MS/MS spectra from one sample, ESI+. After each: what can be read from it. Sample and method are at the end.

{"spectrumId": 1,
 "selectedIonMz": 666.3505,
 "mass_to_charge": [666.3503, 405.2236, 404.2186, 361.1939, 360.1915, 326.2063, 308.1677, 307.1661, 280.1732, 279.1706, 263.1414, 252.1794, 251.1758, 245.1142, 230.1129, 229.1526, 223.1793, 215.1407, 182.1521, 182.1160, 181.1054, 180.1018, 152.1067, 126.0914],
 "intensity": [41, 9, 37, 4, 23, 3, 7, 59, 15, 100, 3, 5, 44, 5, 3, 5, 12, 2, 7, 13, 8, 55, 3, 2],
 "ann": ["precursor", "", "", "", "", "", "", "", "", "", "", "", "", "", "", "C11H21N2O3+", "C13H23N2O+", "", "C11H20NO+", "C10H16NO2+", "", "C10H14NO2+", "", ""]}
-> Best ion formula, uncertain: C35H48N5O8+. Estimated probability 0.61. RT 3.2 min.

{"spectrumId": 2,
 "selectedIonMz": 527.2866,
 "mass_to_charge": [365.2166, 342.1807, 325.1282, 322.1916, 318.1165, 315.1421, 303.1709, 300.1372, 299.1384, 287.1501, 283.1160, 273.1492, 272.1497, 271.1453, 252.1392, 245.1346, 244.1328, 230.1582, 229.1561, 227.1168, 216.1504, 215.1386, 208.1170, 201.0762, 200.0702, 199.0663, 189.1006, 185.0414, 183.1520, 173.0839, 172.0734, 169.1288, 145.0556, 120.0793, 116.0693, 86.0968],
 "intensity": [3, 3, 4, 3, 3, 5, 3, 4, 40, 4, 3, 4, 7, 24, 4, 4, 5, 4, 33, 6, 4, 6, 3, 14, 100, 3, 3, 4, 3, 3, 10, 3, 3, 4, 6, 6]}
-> Low-mass fragments fit 116.0693 C5H10NO2+, 86.0968 C5H12N+. RT 3.3 min.

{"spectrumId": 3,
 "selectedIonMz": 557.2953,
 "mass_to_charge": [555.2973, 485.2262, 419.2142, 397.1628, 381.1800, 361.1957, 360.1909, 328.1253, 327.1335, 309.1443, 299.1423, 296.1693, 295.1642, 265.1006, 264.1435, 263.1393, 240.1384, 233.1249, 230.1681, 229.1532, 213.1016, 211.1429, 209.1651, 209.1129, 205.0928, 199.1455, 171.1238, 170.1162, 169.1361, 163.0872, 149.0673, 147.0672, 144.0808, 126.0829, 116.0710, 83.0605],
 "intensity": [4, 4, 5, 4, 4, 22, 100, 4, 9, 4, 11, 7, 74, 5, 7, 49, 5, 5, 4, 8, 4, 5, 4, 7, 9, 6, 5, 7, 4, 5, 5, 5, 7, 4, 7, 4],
 "ann": ["", "C26H33N2O7+ (C3H8N2 lost)", "C22H31N2O6+ (C7H10N2O lost)", "C23H25O6+ (C6H16N4O lost)", "", "", "", "", "C18H19N2O4+", "", "C22H19O+", "", "C15H23N2O4+", "", "", "", "C16H18NO+", "", "", "C11H21N2O3+", "", "C11H19N2O2+", "C12H21N2O+", "C7H17N2O5+", "C6H13N4O4+", "C15H19+", "C7H15N4O+", "C9H16NO2+", "", "C9H11N2O+", "", "", "C10H10N+", "", "C5H10NO2+", ""]}
-> Likely formula C29H40N4O7 ([M+H]+, ion C29H41N4O7+). Estimated probability 0.76. RT 3.4 min.

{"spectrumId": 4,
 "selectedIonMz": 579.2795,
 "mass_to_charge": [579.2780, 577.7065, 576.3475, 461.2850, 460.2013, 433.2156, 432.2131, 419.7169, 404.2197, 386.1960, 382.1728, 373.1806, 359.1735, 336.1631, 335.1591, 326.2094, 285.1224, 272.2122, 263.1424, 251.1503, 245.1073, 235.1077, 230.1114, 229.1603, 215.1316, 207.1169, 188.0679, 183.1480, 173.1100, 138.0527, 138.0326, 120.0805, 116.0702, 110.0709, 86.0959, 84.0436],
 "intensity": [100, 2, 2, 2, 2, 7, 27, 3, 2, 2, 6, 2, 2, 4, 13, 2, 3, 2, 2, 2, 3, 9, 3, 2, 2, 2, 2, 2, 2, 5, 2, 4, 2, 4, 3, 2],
 "ann": ["precursor", "", "", "", "", "", "", "", "", "", "", "", "", "", "", "", "", "C17H26N3+", "C19H19O+", "", "", "", "", "C8H22N4NaO2+", "", "C16H15+", "", "C10H19N2O+", "", "", "", "C8H10N+", "C5H10NO2+", "C5H8N3+", "C5H12N+", "C4H6NO+"]}
-> Likely formula C29H40N4O7 ([M+Na]+, ion C29H40N4NaO7+). This ion alone may not settle the call. Estimated probability 0.74. RT 3.4 min.

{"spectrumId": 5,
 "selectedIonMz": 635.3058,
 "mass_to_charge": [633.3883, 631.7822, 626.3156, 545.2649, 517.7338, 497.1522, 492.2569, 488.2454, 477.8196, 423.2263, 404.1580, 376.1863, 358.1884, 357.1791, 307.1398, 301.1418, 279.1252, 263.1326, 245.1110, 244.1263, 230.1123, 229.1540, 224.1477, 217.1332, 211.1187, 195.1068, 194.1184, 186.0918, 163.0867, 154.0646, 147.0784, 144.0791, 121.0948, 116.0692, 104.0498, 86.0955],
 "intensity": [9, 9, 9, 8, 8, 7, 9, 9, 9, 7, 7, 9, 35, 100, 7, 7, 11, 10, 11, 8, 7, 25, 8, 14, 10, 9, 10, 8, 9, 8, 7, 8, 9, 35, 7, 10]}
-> Low-mass fragments fit 116.0692 C5H10NO2+, 104.0498 C7H6N+, 86.0955 C5H12N+. RT 3.4 min.

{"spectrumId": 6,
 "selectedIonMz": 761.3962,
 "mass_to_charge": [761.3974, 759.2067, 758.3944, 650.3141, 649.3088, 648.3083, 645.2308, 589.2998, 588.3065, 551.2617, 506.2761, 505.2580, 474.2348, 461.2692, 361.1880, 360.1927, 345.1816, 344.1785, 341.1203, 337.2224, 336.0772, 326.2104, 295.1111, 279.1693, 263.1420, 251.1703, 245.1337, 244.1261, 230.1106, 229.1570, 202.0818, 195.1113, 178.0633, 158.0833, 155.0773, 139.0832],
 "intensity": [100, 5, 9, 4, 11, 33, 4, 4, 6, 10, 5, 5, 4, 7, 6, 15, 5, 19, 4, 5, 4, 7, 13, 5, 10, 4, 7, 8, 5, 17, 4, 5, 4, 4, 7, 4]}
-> Likely formula C37H54N8O8 ([M+Na]+, ion C37H54N8NaO8+). This ion alone may not settle the call. Estimated probability 0.73. RT 3.4 min.

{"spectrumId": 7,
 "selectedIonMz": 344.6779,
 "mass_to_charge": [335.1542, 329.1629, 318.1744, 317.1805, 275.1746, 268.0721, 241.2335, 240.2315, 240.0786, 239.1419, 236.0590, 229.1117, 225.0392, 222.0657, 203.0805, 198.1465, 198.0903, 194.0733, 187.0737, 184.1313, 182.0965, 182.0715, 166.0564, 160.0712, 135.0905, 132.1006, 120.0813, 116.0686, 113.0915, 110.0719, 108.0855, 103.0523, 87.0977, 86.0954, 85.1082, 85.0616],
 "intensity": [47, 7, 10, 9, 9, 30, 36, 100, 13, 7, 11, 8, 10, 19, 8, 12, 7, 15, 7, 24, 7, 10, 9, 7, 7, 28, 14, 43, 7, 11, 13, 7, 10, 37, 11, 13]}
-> Low-mass fragments fit 116.0686 C5H10NO2+, 86.0954 C5H12N+. RT 3.5 min.

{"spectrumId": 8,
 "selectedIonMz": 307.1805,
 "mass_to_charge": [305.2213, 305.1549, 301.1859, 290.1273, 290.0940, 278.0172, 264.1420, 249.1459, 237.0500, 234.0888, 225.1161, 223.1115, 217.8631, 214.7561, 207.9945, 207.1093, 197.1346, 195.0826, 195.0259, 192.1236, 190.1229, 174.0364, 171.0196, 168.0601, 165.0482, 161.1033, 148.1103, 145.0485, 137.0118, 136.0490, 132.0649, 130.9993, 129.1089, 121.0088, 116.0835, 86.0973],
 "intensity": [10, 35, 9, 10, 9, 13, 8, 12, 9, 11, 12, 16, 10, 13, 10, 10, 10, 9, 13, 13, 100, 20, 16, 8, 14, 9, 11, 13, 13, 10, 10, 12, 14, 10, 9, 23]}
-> Low-mass fragments fit 132.0649 C5H10NO3+, 86.0973 C5H12N+. RT 3.6 min.

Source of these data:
Sample origin: Escherichia coli
Instrument: maXis 4G
Preparation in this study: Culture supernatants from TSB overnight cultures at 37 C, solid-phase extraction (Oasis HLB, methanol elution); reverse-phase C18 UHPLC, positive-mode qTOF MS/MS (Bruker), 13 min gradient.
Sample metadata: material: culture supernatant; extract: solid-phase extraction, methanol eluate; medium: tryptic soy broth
Study: AMG Bloom Attack
Keywords: bacteria, cultures, bloom
